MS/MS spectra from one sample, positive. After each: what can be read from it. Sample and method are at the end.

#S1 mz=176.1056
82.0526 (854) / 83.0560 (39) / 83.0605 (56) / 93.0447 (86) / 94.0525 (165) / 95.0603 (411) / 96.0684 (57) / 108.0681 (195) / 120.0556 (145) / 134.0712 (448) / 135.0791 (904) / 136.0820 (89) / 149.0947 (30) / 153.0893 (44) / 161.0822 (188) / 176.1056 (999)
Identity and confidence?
Low-mass fragments fit 161.0822 C8H9N4+, 134.0712 C7H8N3+, 120.0556 C6H6N3+. Retention 3 s.

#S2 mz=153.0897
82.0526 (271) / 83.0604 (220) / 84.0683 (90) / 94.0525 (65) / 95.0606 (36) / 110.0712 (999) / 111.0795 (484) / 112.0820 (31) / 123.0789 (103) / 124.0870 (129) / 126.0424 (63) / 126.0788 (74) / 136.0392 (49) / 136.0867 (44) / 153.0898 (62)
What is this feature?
Neutral losses: CH2O to 123.0789, C2H2O to 111.0795. Low-mass fragments fit 124.0870 C6H10N3+, 110.0712 C5H8N3+, 83.0604 C4H7N2+. Commonly read as 110.0712 (histidine immonium), though other structures fit. Retention 7 s.

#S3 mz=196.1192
81.9156 (52) / 95.0607 (73) [C5H7N2+] / 113.0822 (359) [C4H9N4+ (loss of C4H5NO)] / 137.0821 (982) [C6H9N4+ (loss of C2H5NO)] / 138.0858 (52) / 150.0552 (430) / 155.0928 (226) [C6H11N4O+ (loss of C2H3N)] / 178.0503 (342) / 179.0930 (999) [C8H11N4O+ (loss of NH3)] / 179.1068 (140) / 180.0959 (206) / 196.1182 (61) [C8H14N5O+ (precursor)]
What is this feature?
Likely formula C8H13N5O ([M+H]+, ion C8H14N5O+). Retention 16 s.

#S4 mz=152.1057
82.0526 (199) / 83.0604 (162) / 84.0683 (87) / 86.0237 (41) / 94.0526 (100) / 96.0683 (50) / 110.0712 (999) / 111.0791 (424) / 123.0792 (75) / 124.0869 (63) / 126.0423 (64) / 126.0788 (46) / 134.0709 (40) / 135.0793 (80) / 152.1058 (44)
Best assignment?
Low-mass fragments fit 124.0869 C6H10N3+, 110.0712 C5H8N3+, 83.0604 C4H7N2+. Commonly read as 110.0712 (histidine immonium), though other structures fit. Retention 29 s.

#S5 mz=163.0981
95.0604 (51) [C5H7N2+ (loss of C3H4N2)] / 105.0334 (60) / 109.0759 (49) [C6H9N2+ (loss of C2H2N2)] / 114.1395 (46) / 119.0619 (39) / 122.0611 (35) / 122.0712 (196) [C6H8N3+ (loss of C2H3N)] / 123.0665 (92) [C5H7N4+ (loss of C3H4)] / 123.0921 (54) [C7H11N2+ (loss of CN2)] / 124.0998 (46) / 136.0509 (85) / 136.0616 (95) / 136.0872 (84) [C7H10N3+ (loss of HCN)] / 137.0815 (52) [C6H9N4+ (loss of C2H2)] / 140.0819 (75) / 163.0977 (999) [C8H11N4+ (precursor)]
Annotation?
Ion formula C8H11N4+; adduct and structure open. A better scan would help confirm this. Retention 30 s.

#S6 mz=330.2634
79.0544 (125) [C6H7+] / 81.0700 (313) [C6H9+] / 83.0855 (118) [C6H11+] / 93.0698 (242) [C7H9+] / 95.0855 (324) [C7H11+] / 97.1012 (143) [C7H13+] / 99.0804 (143) [C6H11O+] / 105.0699 (88) [C8H9+] / 107.0855 (223) [C8H11+] / 109.1011 (278) [C8H13+] / 119.0854 (114) [C9H11+] / 121.1011 (231) [C9H13+] / 123.1170 (88) [C9H15+] / 125.0961 (221) [C8H13O+] / 133.1011 (125) [C10H13+] / 135.1167 (251) [C10H15+] / 139.1117 (102) [C9H15O+] / 147.1168 (139) [C11H15+] / 149.1328 (161) [C11H17+] / 151.1118 (124) [C10H15O+] / 161.1325 (112) [C12H17+] / 173.1177 (154) [C9H17O3+] / 189.1121 (225) [C9H17O4+] / 241.1945 (85) [C18H25+ (loss of H11NO4)] / 259.2057 (151) [C18H27O+ (loss of H9NO3)] / 277.2158 (999) [C18H29O2+ (loss of 2 H2O + NH3)] / 278.2193 (261) / 295.2264 (272) [C18H31O3+ (loss of H2O + NH3)]
What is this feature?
Ion formula C18H36NO4+; adduct and structure open. A better scan would help confirm this. Retention 32 s.

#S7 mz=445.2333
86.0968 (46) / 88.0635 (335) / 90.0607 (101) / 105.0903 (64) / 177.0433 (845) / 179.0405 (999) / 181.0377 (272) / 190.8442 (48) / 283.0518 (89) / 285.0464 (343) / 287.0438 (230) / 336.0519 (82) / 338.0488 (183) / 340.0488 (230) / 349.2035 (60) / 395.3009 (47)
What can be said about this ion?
Best ion formula, uncertain: C24H33N2O6+. Another ion of the same compound would help confirm this. Some main peaks are unassigned, so the spectrum may be mixed. Retention 33 s.

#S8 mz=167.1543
84.0444 (8) / 96.0807 (8) [C6H10N+ (loss of C4H9N)] / 98.0963 (11) [C6H12N+ (loss of C4H7N)] / 110.0236 (15) / 121.0839 (15) / 122.0965 (9) [C8H12N+ (loss of C2H7N)] / 123.0915 (10) [C7H11N2+ (loss of C3H8)] / 124.0871 (8) / 124.1122 (11) [C8H14N+ (loss of C2H5N)] / 125.1073 (179) [C7H13N2+ (loss of C3H6)] / 126.0552 (7) / 126.1110 (15) / 126.1275 (18) [C8H16N+ (loss of C2H3N)] / 127.0502 (202) / 138.1149 (13) / 139.1229 (49) [C8H15N2+ (loss of C2H4)] / 152.1307 (9) / 167.1543 (999) [C10H19N2+ (precursor)]
Identity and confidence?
Ion formula C10H19N2+; adduct and structure open. Retention 36 s.

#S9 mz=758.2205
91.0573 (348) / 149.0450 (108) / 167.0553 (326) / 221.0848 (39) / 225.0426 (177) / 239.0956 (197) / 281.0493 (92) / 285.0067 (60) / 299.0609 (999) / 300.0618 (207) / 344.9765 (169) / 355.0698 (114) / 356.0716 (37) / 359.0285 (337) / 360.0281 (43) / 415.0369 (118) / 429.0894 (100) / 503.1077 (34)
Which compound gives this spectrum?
Likely siloxane background ion. Retention 38 s.

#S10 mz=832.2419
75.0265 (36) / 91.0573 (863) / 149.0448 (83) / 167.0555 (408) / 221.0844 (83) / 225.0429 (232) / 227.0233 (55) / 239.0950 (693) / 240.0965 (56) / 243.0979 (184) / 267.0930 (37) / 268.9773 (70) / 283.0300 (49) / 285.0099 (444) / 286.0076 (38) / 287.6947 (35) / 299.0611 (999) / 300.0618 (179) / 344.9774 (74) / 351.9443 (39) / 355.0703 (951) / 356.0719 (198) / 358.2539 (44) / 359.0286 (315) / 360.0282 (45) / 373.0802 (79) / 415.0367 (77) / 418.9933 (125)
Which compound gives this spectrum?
Likely siloxane background ion. Retention 39 s.

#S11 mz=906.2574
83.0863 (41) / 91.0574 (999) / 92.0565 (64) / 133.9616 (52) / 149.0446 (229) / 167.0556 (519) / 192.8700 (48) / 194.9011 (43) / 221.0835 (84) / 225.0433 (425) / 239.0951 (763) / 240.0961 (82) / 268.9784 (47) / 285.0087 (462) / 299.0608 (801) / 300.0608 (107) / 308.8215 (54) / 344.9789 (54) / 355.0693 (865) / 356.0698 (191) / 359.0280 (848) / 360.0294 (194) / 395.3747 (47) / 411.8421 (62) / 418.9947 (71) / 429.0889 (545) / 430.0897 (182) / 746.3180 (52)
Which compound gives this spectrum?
Likely siloxane background ion. Retention 39 s.

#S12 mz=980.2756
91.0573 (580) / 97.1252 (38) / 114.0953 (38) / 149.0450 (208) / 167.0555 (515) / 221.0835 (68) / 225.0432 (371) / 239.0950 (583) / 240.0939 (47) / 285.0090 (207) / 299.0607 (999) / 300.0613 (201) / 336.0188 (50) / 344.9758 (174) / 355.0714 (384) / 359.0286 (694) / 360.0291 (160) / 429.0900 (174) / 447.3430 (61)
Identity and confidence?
Likely siloxane background ion. Retention 40 s.

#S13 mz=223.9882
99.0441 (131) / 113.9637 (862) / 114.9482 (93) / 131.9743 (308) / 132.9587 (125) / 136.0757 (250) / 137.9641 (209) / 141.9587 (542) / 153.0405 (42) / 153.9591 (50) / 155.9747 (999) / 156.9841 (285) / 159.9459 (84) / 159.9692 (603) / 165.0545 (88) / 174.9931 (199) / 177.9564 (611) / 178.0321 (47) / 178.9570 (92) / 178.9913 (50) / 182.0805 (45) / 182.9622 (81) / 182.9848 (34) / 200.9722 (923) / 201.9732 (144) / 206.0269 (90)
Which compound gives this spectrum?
Likely inorganic or metal-containing ion. Retention 40 s.

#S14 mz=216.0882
81.0337 (999) [C5H5O+] / 82.0370 (74) / 133.9277 (224) / 143.0704 (73) / 148.0618 (215) [C6H6N5+ (loss of C4H4O)] / 151.9385 (641) / 174.9547 (44) / 188.0929 (34) / 216.0882 (615) [C10H10N5O+ (precursor)]
What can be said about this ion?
Likely kinetin, c1coc(CNc2[nH]cnc3ncnc2-3)c1 or a close isomer (C10H9N5O, [M+H]+). Likely class: Imidazopyrimidines. Retention 42 s.
Possible structures for C10H9N5O [M+H]+ (probability): kinetin, c1coc(CNc2[nH]cnc3ncnc2-3)c1 0.37; N-(furan-2-ylmethyl)-1H-pyrazolo[5,4-d]pyrimidin-4-amine, c1coc(CN=c2ncnc3[nH][nH]cc2-3)c1 0.04; 3-(furan-2-ylmethyl)-7H-purin-6-imine, N=c1ncn(Cc2ccco2)c2nc[nH]c12 0.04; other 0.55

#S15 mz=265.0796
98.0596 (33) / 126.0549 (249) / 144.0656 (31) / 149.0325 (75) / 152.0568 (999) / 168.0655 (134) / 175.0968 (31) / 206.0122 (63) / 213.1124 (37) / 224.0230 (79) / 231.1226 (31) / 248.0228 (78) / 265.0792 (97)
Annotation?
Ion formula C10H14N2NaO5+; adduct and structure open. Another ion of the same compound would help confirm this. Retention 44 s.

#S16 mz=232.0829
81.0337 (999) [C5H5O+] / 82.0371 (51) / 164.0568 (120) [C6H6N5O+ (loss of C4H4O)] / 189.0645 (107) [C8H7N5O+•] / 192.0519 (43) [C7H6N5O2+ (loss of C3H4)] / 192.0768 (101) [C9H10N3O2+ (loss of CN2)] / 196.1340 (44) / 215.0813 (159) / 232.0832 (593) [C10H10N5O2+ (precursor)]
Annotation?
Best ion formula, uncertain: C10H10N5O2+. Likely class: Imidazopyrimidines. Retention 47 s.

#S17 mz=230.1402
86.0966 (16) [C5H12N+] / 97.0649 (72) / 99.0440 (22) / 124.0869 (94) [C6H10N3+] / 126.0553 (18) / 148.0869 (82) [C8H10N3+ (loss of C4H6N2)] / 152.0566 (76) / 186.1025 (15) [C11H12N3+ (loss of CH4N2)] / 189.1132 (25) [C10H13N4+ (loss of C2H3N)] / 205.8239 (17) / 230.1401 (999) [C12H16N5+ (precursor)]
Identity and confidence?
Ion formula C12H16N5+; adduct and structure open. Likely class: Diazines. A better scan would help confirm this. Retention 48 s.

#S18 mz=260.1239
86.0601 (77) [C4H8NO+] / 102.0378 (35) / 105.0702 (31) / 107.0491 (52) [C7H7O+] / 117.0545 (203) [C5H9O3+ (*C1CC(O)C(CO)O1)] / 120.0810 (189) [C8H10N+] / 123.0806 (51) [C8H11O+] / 127.0502 (999) [C5H7N2O2+ (*n1cc(C)c(=O)[nH]c1=O)] / 128.0539 (75) / 136.0760 (148) [C8H10NO+] / 151.0763 (39) / 155.0809 (44) [C7H11N2O2+] / 158.1181 (33) / 197.0920 (125) [C9H13N2O3+ (loss of CH5NO2)]
Which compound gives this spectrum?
Likely Thymidine, Cc1cn(C2CC(O)C(CO)O2)c(=O)[nH]c1=O (C10H14N2O5, [M+NH4]+). Likely class: Pyrimidine nucleosides. Retention 49 s.
Possible structures for C10H14N2O5 [M+NH4]+ (probability): Thymidine, Cc1cn(C2CC(O)C(CO)O2)c(=O)[nH]c1=O 0.73; other 0.27

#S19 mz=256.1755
89.0598 (999) [C4H9O2+] / 90.0631 (54) / 133.0858 (798) [C6H13O3+] / 134.0889 (63) / 144.1027 (39) / 151.0968 (45) [C6H15O4+] / 177.1124 (50) [C8H17O4+ (loss of C2H9NO2)] / 195.1223 (34) / 239.1488 (697) [C10H23O6+ (loss of NH3)] / 240.1523 (150)
What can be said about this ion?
Tentatively pentaethylene glycol, OCCOCCOCCOCCOCCO (C10H22O6, [M+NH4]+). Likely class: Organooxygen compounds. Retention 52 s.
Possible structures for C10H22O6 [M+NH4]+ (probability): pentaethylene glycol, OCCOCCOCCOCCOCCO 0.52; other 0.48

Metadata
Source: Homo sapiens
MS platform: Q Exactive
Study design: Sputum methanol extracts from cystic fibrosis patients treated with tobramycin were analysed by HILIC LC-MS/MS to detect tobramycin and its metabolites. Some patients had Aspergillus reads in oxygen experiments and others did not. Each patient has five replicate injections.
This injection: method: HILIC positive DDA Q Exactive; material: sputum; treatment: tobramycin; extract: methanol, then water/methanol 4:1; aspergillus reads: absent; clinical group: cystic fibrosis
Study: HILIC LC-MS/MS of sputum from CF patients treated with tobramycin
Tags: Cystic fibrosis, HILIC, Sputum
